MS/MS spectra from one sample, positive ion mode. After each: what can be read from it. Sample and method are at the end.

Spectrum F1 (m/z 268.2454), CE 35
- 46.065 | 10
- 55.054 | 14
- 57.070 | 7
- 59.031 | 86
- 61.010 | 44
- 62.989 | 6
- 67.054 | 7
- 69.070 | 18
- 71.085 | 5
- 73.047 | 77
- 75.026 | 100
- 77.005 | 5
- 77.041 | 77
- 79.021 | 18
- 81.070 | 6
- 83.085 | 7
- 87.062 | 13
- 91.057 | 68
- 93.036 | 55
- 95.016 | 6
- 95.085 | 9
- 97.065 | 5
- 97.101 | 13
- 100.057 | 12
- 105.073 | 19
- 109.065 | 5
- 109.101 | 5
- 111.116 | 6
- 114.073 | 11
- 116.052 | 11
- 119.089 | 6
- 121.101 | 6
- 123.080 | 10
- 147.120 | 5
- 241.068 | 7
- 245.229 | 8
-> Small ions: 67.054 C5H7+, 57.070 C4H9+, 55.054 C4H7+, 46.065 C2H8N+. Eluted at 11.3 min.

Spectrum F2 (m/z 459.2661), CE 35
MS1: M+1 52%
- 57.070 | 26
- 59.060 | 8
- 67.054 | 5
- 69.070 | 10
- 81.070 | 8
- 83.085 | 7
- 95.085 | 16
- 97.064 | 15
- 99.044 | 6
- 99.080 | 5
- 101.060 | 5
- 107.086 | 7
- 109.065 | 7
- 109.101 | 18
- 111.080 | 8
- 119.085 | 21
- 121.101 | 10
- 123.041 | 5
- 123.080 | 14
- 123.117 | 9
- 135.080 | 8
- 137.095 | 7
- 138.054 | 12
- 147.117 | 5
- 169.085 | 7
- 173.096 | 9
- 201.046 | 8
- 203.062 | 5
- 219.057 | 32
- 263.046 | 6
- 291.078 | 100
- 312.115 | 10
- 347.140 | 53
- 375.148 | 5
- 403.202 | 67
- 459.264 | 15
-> Losses from the precursor: C4H8 to 403.202. Small ions: 169.085 C9H13O3+, 147.117 C11H15+, 138.054 C7H8NO2+, 137.095 C9H13O+, 135.080 C9H11O+, 123.117 C9H15+, 123.080 C8H11O+, 121.101 C9H13+, 119.085 C9H11+, 111.080 C7H11O+, 109.101 C8H13+, 109.065 C7H9O+, 107.086 C8H11+, 101.060 C5H9O2+, 99.044 C5H7O2+, 97.064 C6H9O+, 95.085 C7H11+, 83.085 C6H11+, 81.070 C6H9+, 69.070 C5H9+, 67.054 C5H7+, 59.060 C2H7N2+, 57.070 C4H9+. Eluted at 11.4 min.

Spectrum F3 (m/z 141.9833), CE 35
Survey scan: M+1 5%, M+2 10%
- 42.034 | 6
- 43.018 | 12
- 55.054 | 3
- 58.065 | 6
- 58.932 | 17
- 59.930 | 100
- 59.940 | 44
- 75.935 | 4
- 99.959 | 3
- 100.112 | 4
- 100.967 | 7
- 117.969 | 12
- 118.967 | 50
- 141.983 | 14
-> Reads as inorganic or metal-containing ion. (p = 0.80). Eluted at 11.5 min.

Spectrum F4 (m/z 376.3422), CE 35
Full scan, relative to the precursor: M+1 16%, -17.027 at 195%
- 55.054 | 16 (C4H7+)
- 57.033 | 6 (C3H5O+)
- 57.070 | 100 (C4H9+)
- 67.054 | 24 (C5H7+)
- 69.070 | 22 (C5H9+)
- 71.085 | 61 (C5H11+)
- 75.044 | 5 (C3H7O2+)
- 81.070 | 45 (C6H9+)
- 83.085 | 22 (C6H11+)
- 85.065 | 4
- 85.101 | 36 (C6H13+)
- 93.070 | 3
- 95.085 | 72 (C7H11+)
- 97.065 | 10 (C6H9O+)
- 97.101 | 29 (C7H13+)
- 99.044 | 6 (C5H7O2+)
- 109.064 | 3
- 109.101 | 36 (C8H13+)
- 111.080 | 4 (C7H11O+)
- 111.116 | 11 (C8H15+)
- 113.059 | 4 (C6H9O2+)
- 115.075 | 5 (C6H11O2+)
- 123.080 | 7 (C8H11O+)
- 123.116 | 18 (C9H15+)
- 137.096 | 4
- 137.132 | 8 (C10H17+)
- 151.148 | 4
- 169.085 | 4
- 193.101 | 5
- 257.072 | 7
- 267.268 | 17 (C18H35O+)
- 285.278 | 5 (C18H37O2+ (C3H9NO2 lost))
- 341.304 | 41 (C21H41O3+ (H2O + NH3 lost))
-> Likely the lipid MG 18:0 (C21H42O4, [M+NH4]+). (p = 0.84). Eluted at 11.7 min.

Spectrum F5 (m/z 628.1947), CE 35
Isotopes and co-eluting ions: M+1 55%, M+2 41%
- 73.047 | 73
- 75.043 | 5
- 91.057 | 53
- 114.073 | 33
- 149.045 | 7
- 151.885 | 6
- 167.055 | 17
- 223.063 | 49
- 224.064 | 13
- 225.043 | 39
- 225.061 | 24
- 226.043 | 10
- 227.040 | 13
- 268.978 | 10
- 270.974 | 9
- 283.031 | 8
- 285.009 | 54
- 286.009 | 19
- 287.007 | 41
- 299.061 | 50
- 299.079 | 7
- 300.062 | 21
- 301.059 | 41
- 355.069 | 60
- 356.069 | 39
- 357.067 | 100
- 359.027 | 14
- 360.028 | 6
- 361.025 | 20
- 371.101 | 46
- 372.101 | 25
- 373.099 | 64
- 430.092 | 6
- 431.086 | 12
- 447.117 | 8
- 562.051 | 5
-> Reads as siloxane background ion. (p = 0.95). Eluted at 11.7 min.

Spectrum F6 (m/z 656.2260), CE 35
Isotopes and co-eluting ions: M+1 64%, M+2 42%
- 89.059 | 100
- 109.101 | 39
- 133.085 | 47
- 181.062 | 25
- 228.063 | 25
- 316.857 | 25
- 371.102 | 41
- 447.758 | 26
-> Tentative formulas, best first: C33H39NO11P+ (score 0.32, explains 80%); C38H35NNaO8+ (score 0.14, explains 80%); C34H39ClNO10+ (score 0.09, explains 80%). Small ions: 133.085 C6H13O3+, 109.101 C8H13+, 89.059 C4H9O2+. Eluted at 11.7 min.

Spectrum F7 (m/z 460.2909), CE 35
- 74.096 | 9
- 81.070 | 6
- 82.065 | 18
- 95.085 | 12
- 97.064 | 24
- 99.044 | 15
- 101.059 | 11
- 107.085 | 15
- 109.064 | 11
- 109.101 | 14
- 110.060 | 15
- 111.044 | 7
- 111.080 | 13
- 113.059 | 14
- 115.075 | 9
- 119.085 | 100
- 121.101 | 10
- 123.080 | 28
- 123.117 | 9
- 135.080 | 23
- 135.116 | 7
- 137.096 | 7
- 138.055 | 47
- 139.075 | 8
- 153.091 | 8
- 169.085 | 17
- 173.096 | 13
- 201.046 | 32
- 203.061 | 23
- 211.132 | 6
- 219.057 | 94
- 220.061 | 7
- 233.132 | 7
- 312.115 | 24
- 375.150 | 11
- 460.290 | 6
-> Small ions: 169.085 C9H13O3+, 153.091 C9H13O2+, 139.075 C8H11O2+, 138.055 C7H8NO2+, 137.096 C9H13O+, 135.116 C10H15+, 135.080 C9H11O+, 123.117 C9H15+, 123.080 C8H11O+, 121.101 C9H13+, 119.085 C9H11+, 115.075 C6H11O2+, 113.059 C6H9O2+, 111.080 C7H11O+, 111.044 C6H7O2+, 110.060 C6H8NO+, 109.101 C8H13+, 109.064 C7H9O+, 107.085 C8H11+, 101.059 C5H9O2+, 99.044 C5H7O2+, 97.064 C6H9O+, 95.085 C7H11+, 82.065 C5H8N+, 81.070 C6H9+, 74.096 C4H12N+. The spectrum may be mixed. Eluted at 11.8 min.

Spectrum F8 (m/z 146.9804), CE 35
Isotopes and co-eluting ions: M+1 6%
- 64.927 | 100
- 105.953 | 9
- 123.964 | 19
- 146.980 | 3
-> Reads as inorganic or metal-containing ion. (p = 0.80). Eluted at 11.9 min.

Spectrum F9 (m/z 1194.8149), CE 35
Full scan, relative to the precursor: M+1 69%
- 107.049 | 24 (C7H7O+ hydroxybenzyl)
- 147.080 | 5 (C10H11O+)
- 149.060 | 11 (C9H9O2+)
- 163.112 | 51 (C11H15O+)
- 203.143 | 11 (C14H19O+)
- 205.122 | 12 (C13H17O2+)
- 219.174 | 100 (C15H23O+ (piece *Cc1cc(C(C)(C)C)c(O)c(C(C)(C)C)c1))
- 415.175 | 12 (C23H27O7+)
- 471.237 | 6 (C27H35O7+)
- 527.301 | 4
- 563.227 | 78
- 619.290 | 50
- 675.352 | 56 (C40H51O9+)
- 711.280 | 5
- 729.290 | 33 (C41H45O12+)
- 731.414 | 59 (C44H59O9+)
- 785.352 | 35 (C45H53O12+)
- 787.477 | 15 (C48H67O9+)
- 841.414 | 24 (C49H61O12+)
- 843.539 | 12 (C52H75O9+)
- 897.476 | 12 (C53H69O12+)
- 899.601 | 9 (C56H83O9+)
- 953.539 | 3
- 1194.814 | 10 (C73H112NO12+ precursor)
-> Likely Antioxidant 1010, CC(C)(C)c1cc(CCC(=O)OCC(COC(=O)CCc2cc(C(C)(C)C)c(O)c(C(C)(C)C)c2)(COC(=O)CCc2cc(C(C)(C)C)c(O)c(C(C)(C)C)c2)COC(=O)CCc2cc(C(C)(C)C)c(O)c(C(C)(C)C)c2)cc(C(C)(C)C)c1O (C73H108O12, [M+NH4]+). (p = 0.85). Eluted at 11.9 min.
Candidates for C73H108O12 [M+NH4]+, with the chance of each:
  0.85 Antioxidant 1010, CC(C)(C)c1cc(CCC(=O)OCC(COC(=O)CCc2cc(C(C)(C)C)c(O)c(C(C)(C)C)c2)(COC(=O)CCc2cc(C(C)(C)C)c(O)c(C(C)(C)C)c2)COC(=O)CCc2cc(C(C)(C)C)c(O)c(C(C)(C)C)c2)cc(C(C)(C)C)c1O
  0.15 other

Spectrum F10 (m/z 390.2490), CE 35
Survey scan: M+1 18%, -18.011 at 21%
- 55.054 | 16 (C4H7+)
- 57.033 | 18 (C3H5O+)
- 67.054 | 15 (C5H7+)
- 69.070 | 19 (C5H9+)
- 74.096 | 21
- 79.054 | 11 (C6H7+)
- 81.069 | 14 (C6H9+)
- 83.085 | 16 (C6H11+)
- 85.065 | 11 (C5H9O+)
- 93.070 | 13 (C7H9+)
- 95.049 | 14 (C6H7O+)
- 95.085 | 36 (C7H11+)
- 97.064 | 88 (C6H9O+)
- 99.044 | 48 (C5H7O2+)
- 99.080 | 16 (C6H11O+)
- 101.059 | 45 (C5H9O2+)
- 107.085 | 21 (C8H11+)
- 109.064 | 65 (C7H9O+)
- 109.101 | 28 (C8H13+)
- 111.044 | 28 (C6H7O2+)
- 111.080 | 45 (C7H11O+)
- 113.059 | 44 (C6H9O2+)
- 115.075 | 28 (C6H11O2+)
- 121.101 | 26 (C9H13+)
- 123.080 | 78 (C8H11O+)
- 123.117 | 16 (C9H15+)
- 125.060 | 13 (C7H9O2+)
- 125.096 | 13 (C8H13O+)
- 127.075 | 23 (C7H11O2+)
- 137.096 | 24 (C9H13O+)
- 141.090 | 24 (C8H13O2+)
- 151.075 | 26 (C9H11O2+)
- 169.085 | 100 (C9H13O3+)
- 171.102 | 12 (C9H15O3+)
- 183.101 | 16 (C10H15O3+)
- 272.991 | 12
-> Ion formula probably C19H36NO7+. (p = 0.80). Eluted at 12.0 min.

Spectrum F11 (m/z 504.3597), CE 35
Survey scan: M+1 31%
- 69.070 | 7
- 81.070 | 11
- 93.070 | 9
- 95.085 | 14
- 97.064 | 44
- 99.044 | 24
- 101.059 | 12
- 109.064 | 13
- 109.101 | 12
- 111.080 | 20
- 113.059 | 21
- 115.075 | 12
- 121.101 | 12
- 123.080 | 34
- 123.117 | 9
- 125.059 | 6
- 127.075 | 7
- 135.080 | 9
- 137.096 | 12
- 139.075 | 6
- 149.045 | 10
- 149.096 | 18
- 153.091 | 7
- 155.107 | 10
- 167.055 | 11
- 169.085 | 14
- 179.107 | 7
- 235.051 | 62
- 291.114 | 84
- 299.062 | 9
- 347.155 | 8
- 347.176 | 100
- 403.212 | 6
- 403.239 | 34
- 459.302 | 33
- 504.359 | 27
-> Tentative formulas, best first: C30H51NO3P+ (score 0.19, explains 97%). Small ions: 153.091 C9H13O2+, 149.096 C10H13O+, 139.075 C8H11O2+, 137.096 C9H13O+, 135.080 C9H11O+, 127.075 C7H11O2+, 125.059 C7H9O2+, 123.117 C9H15+, 123.080 C8H11O+, 121.101 C9H13+, 115.075 C6H11O2+, 113.059 C6H9O2+, 111.080 C7H11O+, 109.101 C8H13+, 109.064 C7H9O+, 101.059 C5H9O2+, 99.044 C5H7O2+, 97.064 C6H9O+, 95.085 C7H11+, 93.070 C7H9+, 81.070 C6H9+, 69.070 C5H9+. Eluted at 12.0 min.

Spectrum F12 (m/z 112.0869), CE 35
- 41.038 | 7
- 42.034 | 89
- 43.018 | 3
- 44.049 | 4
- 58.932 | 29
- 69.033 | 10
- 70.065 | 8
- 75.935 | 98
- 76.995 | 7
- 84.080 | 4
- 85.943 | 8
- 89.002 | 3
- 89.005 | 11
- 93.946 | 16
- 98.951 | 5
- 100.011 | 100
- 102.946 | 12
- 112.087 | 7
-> Ion formula probably C5H10N3+. This spectrum alone may not be enough to confirm it. Much of the strong signal is not assigned to this ion. The spectrum may be mixed. Eluted at 12.0 min.

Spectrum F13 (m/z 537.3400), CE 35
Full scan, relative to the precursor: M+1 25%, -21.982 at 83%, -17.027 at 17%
- 241.068 | 6 (C9H14NaO6+)
- 253.104 | 5 (C11H18NaO5+)
- 267.084 | 12 (C11H16NaO6+)
- 268.091 | 19
- 269.099 | 100 (C11H18NaO6+)
- 270.103 | 10
- 281.295 | 5
- 282.279 | 20
- 299.305 | 5
- 337.198 | 6 (C17H30NaO5+)
- 449.287 | 10 (C24H42NaO6+ (C4H8O2 lost))
- 519.181 | 4
- 537.339 | 45 (C28H50NaO8+ precursor)
-> [M+Na]+ of C28H50O8; best candidate, uncertain: Butyryl trihexyl citrate, CCCCCCOC(=O)CC(CC(=O)OCCCCCC)(OC(=O)CCC)C(=O)OCCCCCC. (p = 0.55). Eluted at 12.1 min.
Candidates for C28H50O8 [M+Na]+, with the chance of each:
  0.55 Butyryl trihexyl citrate, CCCCCCOC(=O)CC(CC(=O)OCCCCCC)(OC(=O)CCC)C(=O)OCCCCCC
  0.45 other

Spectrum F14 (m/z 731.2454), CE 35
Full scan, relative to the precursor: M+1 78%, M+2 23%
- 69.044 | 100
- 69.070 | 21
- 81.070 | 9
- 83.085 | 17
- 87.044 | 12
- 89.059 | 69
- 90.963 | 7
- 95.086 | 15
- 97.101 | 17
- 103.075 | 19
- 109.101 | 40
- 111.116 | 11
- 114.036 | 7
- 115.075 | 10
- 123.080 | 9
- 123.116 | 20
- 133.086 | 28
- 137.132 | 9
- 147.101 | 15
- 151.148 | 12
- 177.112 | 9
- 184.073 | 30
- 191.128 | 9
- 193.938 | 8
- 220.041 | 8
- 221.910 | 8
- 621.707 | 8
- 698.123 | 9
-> Small ions: 147.101 C7H15O3+, 137.132 C10H17+, 133.086 C6H13O3+, 123.116 C9H15+, 123.080 C8H11O+, 115.075 C6H11O2+, 111.116 C8H15+, 109.101 C8H13+, 103.075 C5H11O2+, 97.101 C7H13+, 95.086 C7H11+, 89.059 C4H9O2+, 87.044 C4H7O2+, 83.085 C6H11+, 81.070 C6H9+, 69.070 C5H9+, 69.044 C3H5N2+. Eluted at 12.2 min.

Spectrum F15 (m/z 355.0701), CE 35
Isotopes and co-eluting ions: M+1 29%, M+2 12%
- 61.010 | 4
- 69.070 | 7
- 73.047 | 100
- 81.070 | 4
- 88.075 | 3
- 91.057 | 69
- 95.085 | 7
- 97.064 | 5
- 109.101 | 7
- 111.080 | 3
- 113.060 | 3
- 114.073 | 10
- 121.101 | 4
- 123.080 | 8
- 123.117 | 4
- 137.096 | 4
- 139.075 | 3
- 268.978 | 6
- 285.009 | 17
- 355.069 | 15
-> Reads as siloxane background ion. (p = 0.95). Eluted at 12.3 min.

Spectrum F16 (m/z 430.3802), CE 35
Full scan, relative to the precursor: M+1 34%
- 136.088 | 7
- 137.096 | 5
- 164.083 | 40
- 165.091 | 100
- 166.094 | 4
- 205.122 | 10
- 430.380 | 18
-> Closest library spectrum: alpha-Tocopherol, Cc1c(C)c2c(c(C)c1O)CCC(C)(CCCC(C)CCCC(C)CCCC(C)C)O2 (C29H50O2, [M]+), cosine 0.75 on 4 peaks; too weak to name it. Small ions: 165.091 C10H13O2+. Eluted at 12.3 min.

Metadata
Species: Homo sapiens
Acquired on: Thermo Orbitrap Fusion Lumos Tribrid
Method: reversed-phase positive
Clinical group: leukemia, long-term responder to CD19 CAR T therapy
Time: day 28 after CAR T infusion
Material: bone marrow serum
Treatment: CD19 CAR T cell therapy
Sample metadata: outcome: Long-term responders
Project: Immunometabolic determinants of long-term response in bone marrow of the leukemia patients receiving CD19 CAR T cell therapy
